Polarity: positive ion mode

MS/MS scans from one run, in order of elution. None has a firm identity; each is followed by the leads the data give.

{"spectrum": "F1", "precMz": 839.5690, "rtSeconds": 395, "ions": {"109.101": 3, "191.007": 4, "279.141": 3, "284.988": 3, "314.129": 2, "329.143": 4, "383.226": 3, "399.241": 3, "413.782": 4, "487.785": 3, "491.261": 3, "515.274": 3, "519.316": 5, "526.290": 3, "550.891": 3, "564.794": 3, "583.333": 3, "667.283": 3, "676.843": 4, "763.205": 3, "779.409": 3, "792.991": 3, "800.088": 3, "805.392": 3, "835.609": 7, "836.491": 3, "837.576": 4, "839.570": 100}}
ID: Best ion formula, uncertain: C41H84NaO15+. Another ion of the same compound would help confirm this.

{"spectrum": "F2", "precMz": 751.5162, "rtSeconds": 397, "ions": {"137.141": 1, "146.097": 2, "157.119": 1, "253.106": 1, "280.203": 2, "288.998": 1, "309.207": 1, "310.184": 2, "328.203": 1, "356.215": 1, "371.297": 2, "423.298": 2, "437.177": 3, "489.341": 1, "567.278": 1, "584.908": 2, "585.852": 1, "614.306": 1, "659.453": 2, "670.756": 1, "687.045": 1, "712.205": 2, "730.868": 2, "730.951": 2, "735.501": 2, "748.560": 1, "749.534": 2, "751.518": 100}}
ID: Best ion formula, uncertain: C37H76NaO13+. Another ion of the same compound would help confirm this.

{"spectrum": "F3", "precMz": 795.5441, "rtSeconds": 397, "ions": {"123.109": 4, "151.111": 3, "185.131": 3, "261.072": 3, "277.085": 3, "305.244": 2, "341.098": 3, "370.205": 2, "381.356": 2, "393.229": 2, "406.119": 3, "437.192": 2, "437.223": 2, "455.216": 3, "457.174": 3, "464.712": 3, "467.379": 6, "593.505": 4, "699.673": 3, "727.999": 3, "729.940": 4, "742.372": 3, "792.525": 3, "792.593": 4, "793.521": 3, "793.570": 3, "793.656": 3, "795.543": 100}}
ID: Best ion formula, uncertain: C39H80NaO14+. Another ion of the same compound would help confirm this.

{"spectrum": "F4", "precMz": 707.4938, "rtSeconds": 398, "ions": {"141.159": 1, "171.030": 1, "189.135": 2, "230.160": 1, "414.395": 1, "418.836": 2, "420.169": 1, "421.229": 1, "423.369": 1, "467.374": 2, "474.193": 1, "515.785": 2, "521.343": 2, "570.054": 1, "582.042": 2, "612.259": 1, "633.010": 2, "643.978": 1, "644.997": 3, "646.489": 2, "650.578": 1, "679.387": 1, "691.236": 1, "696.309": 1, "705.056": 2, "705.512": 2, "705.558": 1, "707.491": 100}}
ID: Best ion formula, uncertain: C35H72NaO12+. Another ion of the same compound would help confirm this.

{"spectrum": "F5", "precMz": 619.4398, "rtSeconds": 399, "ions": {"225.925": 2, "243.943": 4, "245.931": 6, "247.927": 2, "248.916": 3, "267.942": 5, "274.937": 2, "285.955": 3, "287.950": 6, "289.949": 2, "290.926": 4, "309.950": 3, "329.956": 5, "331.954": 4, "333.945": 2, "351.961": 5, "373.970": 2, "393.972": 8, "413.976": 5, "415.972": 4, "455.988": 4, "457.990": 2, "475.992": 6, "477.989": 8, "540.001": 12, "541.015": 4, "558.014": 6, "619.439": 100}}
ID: Ion formula C31H64NaO10+; adduct and structure open. Another ion of the same compound would help confirm this.

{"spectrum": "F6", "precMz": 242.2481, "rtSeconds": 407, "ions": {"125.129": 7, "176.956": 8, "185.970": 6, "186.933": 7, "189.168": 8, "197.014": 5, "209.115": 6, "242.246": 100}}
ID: Best ion formula, uncertain: C15H32NO+. A better scan would help confirm this.

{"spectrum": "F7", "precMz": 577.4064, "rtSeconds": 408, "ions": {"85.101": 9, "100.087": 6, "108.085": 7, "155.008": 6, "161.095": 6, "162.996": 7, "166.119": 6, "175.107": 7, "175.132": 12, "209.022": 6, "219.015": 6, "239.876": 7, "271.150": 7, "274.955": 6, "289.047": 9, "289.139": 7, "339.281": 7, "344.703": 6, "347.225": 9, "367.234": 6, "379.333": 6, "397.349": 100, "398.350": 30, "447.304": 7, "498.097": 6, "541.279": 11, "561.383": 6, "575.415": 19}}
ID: Low-mass fragments fit 100.087 C4H10N3+, 85.101 C6H13+. No formula scored well. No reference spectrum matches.

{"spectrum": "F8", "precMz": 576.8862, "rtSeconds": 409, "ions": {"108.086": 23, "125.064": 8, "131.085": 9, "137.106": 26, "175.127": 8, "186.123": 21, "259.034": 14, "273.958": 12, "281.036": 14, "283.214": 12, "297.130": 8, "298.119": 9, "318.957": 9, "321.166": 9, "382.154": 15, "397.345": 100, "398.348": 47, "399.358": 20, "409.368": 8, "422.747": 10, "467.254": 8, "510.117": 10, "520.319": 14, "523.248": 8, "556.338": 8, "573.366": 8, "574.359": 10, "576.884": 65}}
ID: Low-mass fragments fit 131.085 C10H11+. No formula scored well. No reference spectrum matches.

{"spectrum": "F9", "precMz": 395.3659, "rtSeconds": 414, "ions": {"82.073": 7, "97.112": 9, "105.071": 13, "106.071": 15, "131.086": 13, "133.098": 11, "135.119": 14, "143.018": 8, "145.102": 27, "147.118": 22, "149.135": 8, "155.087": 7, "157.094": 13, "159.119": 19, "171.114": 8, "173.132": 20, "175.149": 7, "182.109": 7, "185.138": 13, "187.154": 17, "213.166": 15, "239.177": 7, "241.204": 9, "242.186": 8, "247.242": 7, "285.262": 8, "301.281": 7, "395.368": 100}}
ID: Ion formula C29H47+; adduct and structure open. A better scan would help confirm this.

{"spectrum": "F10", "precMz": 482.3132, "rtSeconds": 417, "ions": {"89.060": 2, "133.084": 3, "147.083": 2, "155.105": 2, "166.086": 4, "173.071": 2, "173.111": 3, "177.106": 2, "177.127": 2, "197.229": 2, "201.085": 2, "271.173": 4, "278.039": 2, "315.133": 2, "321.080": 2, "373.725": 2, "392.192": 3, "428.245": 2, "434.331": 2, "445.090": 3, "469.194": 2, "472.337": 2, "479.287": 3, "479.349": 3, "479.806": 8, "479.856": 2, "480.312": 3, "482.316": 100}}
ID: Low-mass fragments fit 166.086 C9H12NO2+, 89.060 C4H9O2+. Commonly read as 89.060 (polyethylene glycol unit), though other structures fit. No formula scored well. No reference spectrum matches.

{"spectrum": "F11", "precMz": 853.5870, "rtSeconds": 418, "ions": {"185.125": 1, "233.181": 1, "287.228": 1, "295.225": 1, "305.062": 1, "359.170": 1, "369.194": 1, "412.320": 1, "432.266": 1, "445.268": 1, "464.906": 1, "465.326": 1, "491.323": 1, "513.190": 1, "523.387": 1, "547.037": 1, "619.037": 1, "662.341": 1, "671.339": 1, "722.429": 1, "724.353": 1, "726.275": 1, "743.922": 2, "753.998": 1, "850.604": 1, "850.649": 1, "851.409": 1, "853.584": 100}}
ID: Best ion formula, uncertain: C42H86NaO15+. Another ion of the same compound would help confirm this.

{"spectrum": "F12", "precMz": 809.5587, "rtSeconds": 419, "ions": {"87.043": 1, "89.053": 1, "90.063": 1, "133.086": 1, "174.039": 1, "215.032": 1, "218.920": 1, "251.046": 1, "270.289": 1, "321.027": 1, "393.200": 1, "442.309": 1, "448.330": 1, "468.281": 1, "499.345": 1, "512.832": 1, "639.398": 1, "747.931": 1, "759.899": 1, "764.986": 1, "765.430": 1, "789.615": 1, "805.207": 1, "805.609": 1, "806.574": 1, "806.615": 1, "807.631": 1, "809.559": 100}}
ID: Best ion formula, uncertain: C40H82NaO14+. Another ion of the same compound would help confirm this.

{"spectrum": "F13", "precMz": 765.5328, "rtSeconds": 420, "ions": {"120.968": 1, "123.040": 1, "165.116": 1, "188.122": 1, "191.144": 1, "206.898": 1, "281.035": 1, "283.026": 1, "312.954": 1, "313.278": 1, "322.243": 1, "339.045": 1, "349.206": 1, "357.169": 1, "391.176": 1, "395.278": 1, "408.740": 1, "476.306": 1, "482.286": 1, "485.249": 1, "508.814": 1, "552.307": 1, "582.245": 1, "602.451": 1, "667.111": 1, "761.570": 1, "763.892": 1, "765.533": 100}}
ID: Best ion formula, uncertain: C38H78NaO13+. Another ion of the same compound would help confirm this.

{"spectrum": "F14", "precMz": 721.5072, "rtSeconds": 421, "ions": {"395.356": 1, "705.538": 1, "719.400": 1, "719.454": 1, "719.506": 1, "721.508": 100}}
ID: Best ion formula, uncertain: C36H74NaO12+. Another ion of the same compound would help confirm this.

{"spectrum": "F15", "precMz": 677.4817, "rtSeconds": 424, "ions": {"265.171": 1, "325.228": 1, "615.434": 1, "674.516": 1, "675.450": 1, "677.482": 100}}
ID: Best ion formula, uncertain: C34H70NaO11+. Another ion of the same compound would help confirm this.

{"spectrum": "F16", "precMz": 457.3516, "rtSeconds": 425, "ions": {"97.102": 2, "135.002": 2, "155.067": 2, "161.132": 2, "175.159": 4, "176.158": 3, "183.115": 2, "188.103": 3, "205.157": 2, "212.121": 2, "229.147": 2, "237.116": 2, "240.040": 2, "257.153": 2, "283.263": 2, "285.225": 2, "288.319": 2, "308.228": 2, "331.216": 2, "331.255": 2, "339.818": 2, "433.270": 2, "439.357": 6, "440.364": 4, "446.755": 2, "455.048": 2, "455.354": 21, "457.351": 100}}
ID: Best ion formula, uncertain: C24H50NaO6+. Another ion of the same compound would help confirm this.

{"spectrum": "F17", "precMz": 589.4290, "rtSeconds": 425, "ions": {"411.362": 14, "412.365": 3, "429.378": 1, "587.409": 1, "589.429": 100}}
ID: Best ion formula, uncertain: C30H62NaO9+. Another ion of the same compound would help confirm this.

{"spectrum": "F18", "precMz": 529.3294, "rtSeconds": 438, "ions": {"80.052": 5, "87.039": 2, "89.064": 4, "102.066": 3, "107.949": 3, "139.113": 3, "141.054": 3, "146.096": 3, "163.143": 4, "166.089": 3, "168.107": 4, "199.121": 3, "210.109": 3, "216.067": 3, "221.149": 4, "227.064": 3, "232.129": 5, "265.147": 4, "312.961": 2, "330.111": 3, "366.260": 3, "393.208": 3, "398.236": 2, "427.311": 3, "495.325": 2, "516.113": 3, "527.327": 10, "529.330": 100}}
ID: Low-mass fragments fit 163.143 C7H19N2O2+, 146.096 C10H12N+, 102.066 C3H8N3O+. No formula scored well. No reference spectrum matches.

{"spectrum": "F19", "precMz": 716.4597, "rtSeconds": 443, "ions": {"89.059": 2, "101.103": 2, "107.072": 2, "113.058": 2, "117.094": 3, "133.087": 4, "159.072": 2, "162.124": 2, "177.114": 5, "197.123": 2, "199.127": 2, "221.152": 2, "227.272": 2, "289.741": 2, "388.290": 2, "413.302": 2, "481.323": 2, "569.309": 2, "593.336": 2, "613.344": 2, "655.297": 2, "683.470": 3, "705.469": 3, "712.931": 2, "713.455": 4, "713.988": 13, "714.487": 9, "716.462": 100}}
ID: Best ion formula, uncertain: C34H70NO12S+. A better scan would help confirm this.
